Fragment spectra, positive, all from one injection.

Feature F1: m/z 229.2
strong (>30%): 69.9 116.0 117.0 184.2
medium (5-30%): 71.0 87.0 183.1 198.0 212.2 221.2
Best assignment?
Ion formula probably C11H21N2O3+. This spectrum alone may not be enough to confirm it. Elutes at 29.8 min. Energy setting: 35.

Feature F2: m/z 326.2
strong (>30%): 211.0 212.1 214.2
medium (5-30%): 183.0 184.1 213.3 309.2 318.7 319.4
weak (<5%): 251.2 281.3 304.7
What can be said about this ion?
Ion formula probably C16H28N3O4+. This spectrum alone may not be enough to confirm it. Elutes at 29.4 min. Energy setting: 35.

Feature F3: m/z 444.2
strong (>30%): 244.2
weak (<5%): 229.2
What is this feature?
Ion formula probably C19H34N5O7+. This spectrum alone may not be enough to confirm it. Elutes at 29.5 min. Energy setting: 35.

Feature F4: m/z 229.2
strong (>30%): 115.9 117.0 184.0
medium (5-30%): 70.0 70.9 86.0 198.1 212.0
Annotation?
Ion formula probably C11H21N2O3+. This spectrum alone may not be enough to confirm it. Elutes at 29.9 min. Energy setting: 35.

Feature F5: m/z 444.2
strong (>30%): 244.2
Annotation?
Ion formula probably C19H34N5O7+. This spectrum alone may not be enough to confirm it. Elutes at 29.1 min. Energy setting: 35.

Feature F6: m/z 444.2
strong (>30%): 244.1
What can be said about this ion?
Ion formula probably C19H34N5O7+. This spectrum alone may not be enough to confirm it. Elutes at 29.1 min. Energy setting: 35.

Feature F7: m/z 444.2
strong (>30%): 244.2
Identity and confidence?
Ion formula probably C19H34N5O7+. This spectrum alone may not be enough to confirm it. Elutes at 29.0 min. Energy setting: 35.

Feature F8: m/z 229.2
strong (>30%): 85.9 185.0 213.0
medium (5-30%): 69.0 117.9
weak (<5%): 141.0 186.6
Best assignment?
Ion formula probably C11H21N2O3+. This spectrum alone may not be enough to confirm it. Elutes at 29.4 min. Energy setting: 35.

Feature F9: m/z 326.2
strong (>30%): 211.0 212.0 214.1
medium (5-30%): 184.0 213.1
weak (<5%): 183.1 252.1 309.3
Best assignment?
Ion formula probably C16H28N3O4+. This spectrum alone may not be enough to confirm it. Elutes at 29.0 min. Energy setting: 35.

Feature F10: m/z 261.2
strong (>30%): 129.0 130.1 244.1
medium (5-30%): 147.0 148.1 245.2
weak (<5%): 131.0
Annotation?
Ion formula probably C12H25N2O4+. This spectrum alone may not be enough to confirm it. Elutes at 29.4 min. Energy setting: 35.

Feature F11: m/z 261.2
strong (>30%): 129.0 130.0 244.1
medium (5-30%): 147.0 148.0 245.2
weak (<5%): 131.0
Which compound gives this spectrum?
Ion formula probably C12H25N2O4+. This spectrum alone may not be enough to confirm it. Elutes at 29.3 min. Energy setting: 35.

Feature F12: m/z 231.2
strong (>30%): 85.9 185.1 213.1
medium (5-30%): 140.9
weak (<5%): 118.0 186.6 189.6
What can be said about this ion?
Ion formula probably C11H23N2O3+. This spectrum alone may not be enough to confirm it. Elutes at 29.3 min. Energy setting: 35.

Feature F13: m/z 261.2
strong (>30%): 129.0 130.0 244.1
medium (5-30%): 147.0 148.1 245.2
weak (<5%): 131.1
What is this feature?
Ion formula probably C12H25N2O4+. This spectrum alone may not be enough to confirm it. Elutes at 29.4 min. Energy setting: 35.

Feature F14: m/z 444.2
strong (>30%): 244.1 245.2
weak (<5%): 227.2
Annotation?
Ion formula probably C19H34N5O7+. This spectrum alone may not be enough to confirm it. Elutes at 29.3 min. Energy setting: 35.

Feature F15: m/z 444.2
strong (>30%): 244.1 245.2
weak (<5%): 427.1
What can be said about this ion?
Ion formula probably C19H34N5O7+. This spectrum alone may not be enough to confirm it. Elutes at 29.2 min. Energy setting: 35.

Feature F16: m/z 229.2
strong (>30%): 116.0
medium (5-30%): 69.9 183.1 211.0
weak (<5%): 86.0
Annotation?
Ion formula probably C11H21N2O3+. This spectrum alone may not be enough to confirm it. Elutes at 29.9 min. Energy setting: 35.
Structure candidates for C11H20N2O3 [M+H]+, most likely first: 0.09 H-Ile-Pro-OH, CCC(C)C(N)C(=O)N1CCCC1C(=O)O | 0.06 Leucylproline, CC(C)CC(N)C(=O)N1CCCC1C(=O)O | 0.85 something else

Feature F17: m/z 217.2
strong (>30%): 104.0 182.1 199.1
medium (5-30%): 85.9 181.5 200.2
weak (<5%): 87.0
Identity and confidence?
Ion formula probably C10H21N2O3+. This spectrum alone may not be enough to confirm it. Elutes at 29.1 min. Energy setting: 35.

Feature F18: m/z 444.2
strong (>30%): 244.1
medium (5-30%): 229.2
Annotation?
Ion formula probably C19H34N5O7+. This spectrum alone may not be enough to confirm it. Elutes at 29.5 min. Energy setting: 35.

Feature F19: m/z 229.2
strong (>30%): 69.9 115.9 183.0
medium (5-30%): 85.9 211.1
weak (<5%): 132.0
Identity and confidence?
Ion formula probably C11H21N2O3+. This spectrum alone may not be enough to confirm it. Elutes at 29.4 min. Energy setting: 35.

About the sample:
Listed for the study as a whole: food metagenome, blank sample
MS platform: LTQ-FT (Thermo Fisher Scientific)
Sample: organism: food metagenome; food: Cheese (Parmesan)
Dataset: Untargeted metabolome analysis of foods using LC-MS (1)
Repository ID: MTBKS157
